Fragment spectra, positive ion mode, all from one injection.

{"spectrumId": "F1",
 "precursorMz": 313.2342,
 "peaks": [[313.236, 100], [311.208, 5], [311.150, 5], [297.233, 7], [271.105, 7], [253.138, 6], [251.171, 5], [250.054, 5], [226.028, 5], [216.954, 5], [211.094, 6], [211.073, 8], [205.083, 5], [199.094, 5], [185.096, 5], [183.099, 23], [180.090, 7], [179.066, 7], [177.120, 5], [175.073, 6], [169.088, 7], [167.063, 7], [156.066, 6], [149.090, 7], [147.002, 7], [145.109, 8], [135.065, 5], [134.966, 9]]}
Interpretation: Unknown. Retention 57 s.

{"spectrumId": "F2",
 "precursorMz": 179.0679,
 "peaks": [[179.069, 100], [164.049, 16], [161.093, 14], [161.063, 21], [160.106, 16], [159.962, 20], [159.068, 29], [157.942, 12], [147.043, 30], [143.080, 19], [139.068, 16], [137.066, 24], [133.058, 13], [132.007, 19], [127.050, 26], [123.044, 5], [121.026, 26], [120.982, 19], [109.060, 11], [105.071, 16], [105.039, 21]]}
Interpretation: Composition C8H12NaO3+; not identified further. Another ion of the same compound would help confirm this. Some main peaks are unassigned, so the spectrum may be mixed. Retention 69 s.

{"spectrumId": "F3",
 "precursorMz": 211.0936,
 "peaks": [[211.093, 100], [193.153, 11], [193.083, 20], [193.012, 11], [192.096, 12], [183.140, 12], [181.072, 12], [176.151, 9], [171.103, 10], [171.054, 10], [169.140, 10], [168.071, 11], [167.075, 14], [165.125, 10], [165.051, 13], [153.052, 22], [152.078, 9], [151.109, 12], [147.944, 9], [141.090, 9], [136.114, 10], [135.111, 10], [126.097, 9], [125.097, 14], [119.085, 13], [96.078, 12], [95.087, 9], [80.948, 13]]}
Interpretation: Best ion formula, uncertain: C9H16NaO4+. A better scan would help confirm this. Retention 61 s.

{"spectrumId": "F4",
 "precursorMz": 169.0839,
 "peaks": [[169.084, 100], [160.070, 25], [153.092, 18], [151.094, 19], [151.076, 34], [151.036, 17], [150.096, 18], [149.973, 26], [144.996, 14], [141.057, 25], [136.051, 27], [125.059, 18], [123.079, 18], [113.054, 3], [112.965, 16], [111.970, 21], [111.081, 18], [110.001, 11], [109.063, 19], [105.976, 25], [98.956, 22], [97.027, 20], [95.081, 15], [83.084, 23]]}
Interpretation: Mass differences fit CH2O2 to 123.079, C2H4O2 to 109.063, C3H2O3 to 83.084. Retention 79 s.

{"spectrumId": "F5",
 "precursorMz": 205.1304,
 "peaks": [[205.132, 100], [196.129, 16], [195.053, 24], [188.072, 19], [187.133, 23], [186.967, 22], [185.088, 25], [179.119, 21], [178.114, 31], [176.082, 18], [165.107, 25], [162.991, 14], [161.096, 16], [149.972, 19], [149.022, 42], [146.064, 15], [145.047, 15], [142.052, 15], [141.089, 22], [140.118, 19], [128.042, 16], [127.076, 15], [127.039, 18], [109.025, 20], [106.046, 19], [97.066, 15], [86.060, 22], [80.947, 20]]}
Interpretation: By mass alone: 86.060 C4H8NO+. Retention 59 s.

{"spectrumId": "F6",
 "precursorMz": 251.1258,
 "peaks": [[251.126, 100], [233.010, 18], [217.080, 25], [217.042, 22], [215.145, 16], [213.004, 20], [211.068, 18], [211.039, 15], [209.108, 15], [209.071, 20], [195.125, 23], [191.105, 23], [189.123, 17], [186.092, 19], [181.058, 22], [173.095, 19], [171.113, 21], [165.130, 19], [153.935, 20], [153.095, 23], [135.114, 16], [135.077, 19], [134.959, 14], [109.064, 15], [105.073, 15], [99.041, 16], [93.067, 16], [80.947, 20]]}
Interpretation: Best ion formula, uncertain: C12H20NaO4+. Some main peaks are unassigned, so the spectrum may be mixed. Retention 56 s.

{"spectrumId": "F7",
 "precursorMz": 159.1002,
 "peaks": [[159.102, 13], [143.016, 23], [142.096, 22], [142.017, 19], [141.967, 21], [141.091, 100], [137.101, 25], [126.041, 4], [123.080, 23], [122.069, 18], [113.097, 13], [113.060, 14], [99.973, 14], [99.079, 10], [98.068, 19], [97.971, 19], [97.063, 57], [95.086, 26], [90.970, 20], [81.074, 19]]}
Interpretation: Mass differences fit C2H4O2 to 99.079. By mass alone: 95.086 C7H11+. Retention 77 s.

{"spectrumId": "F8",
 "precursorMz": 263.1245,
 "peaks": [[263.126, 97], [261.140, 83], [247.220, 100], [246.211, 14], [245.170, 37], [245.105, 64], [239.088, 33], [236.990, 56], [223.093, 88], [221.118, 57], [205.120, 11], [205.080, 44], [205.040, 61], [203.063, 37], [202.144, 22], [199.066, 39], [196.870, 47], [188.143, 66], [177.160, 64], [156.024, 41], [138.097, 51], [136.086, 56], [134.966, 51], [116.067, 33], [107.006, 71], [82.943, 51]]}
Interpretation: Best ion formula, uncertain: C13H20NaO4+. Another ion of the same compound would help confirm this. Some main peaks are unassigned, so the spectrum may be mixed. Retention 64 s.

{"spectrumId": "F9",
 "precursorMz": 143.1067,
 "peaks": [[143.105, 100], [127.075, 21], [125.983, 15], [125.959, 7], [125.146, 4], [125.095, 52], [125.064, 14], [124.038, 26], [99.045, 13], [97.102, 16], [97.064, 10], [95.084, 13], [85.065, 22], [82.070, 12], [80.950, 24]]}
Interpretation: Mass differences fit H2O to 125.095, CH2O2 to 97.102, C2H6O to 97.064. By mass alone: 99.045 C5H7O2+, 97.102 C7H13+, 85.065 C5H9O+. Retention 56 s.

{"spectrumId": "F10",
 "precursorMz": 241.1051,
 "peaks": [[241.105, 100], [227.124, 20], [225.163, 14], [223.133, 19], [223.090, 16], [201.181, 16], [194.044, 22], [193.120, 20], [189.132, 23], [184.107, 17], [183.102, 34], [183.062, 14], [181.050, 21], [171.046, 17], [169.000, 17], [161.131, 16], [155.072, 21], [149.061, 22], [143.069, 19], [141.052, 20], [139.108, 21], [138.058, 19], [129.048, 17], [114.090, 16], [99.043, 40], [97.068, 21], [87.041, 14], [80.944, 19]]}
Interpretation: Best ion formula, uncertain: C10H18NaO5+. Retention 77 s.

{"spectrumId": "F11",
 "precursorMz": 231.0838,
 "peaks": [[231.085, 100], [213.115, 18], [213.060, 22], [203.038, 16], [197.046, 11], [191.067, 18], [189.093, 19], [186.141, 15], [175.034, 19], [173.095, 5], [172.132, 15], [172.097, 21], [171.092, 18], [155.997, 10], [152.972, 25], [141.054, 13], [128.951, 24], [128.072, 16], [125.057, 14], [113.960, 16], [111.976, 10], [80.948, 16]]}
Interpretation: By mass alone: 171.092 C11H11N2+. Retention 64 s.

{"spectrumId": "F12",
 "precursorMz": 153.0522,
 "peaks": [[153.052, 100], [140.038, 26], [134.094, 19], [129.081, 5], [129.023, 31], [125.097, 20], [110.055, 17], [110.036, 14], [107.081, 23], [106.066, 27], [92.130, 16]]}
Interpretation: Best ion formula, uncertain: C6H10NaO3+. A better scan would help confirm this. Retention 57 s.

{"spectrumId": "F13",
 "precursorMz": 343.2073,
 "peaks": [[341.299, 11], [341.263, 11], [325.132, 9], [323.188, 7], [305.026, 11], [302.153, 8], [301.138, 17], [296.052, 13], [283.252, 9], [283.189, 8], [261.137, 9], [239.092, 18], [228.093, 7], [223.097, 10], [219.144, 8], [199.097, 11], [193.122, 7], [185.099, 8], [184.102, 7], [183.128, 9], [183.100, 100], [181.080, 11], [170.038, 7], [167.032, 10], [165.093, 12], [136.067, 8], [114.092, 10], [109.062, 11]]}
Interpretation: Best ion formula, uncertain: C16H32NaO6+. A better scan would help confirm this. Confidence 0.55. Retention 78 s.
Assigned peaks: 283.189 = C14H28NaO4+ (loss of C2H4O2); 183.100 = C8H16NaO3+ (loss of C8H16O3); 109.062 = C5H10NaO+

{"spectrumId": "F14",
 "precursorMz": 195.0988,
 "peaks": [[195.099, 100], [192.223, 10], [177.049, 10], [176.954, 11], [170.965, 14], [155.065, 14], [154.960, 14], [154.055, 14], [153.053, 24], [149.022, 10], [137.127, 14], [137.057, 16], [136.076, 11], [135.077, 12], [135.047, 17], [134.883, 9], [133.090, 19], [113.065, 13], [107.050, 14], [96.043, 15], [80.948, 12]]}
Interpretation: Best ion formula, uncertain: C9H16NaO3+. Another ion of the same compound would help confirm this. Retention 54 s.

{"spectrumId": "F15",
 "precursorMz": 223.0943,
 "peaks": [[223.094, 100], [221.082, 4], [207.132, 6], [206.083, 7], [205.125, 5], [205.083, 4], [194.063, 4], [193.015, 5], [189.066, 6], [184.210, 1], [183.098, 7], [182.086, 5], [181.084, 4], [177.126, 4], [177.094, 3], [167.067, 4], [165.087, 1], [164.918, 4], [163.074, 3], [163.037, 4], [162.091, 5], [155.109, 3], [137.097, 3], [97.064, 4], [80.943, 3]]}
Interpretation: Best ion formula, uncertain: C10H16NaO4+. A better scan would help confirm this. Retention 56 s.

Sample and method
Listed for the study as a whole: Homo sapiens, environmental samples
Acquired on: maXis
Preparation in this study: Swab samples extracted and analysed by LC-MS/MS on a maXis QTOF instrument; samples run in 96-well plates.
Material: house floor surface
Dataset: Amazon skin and environmental samples
Keywords: Amazon, skin, environment
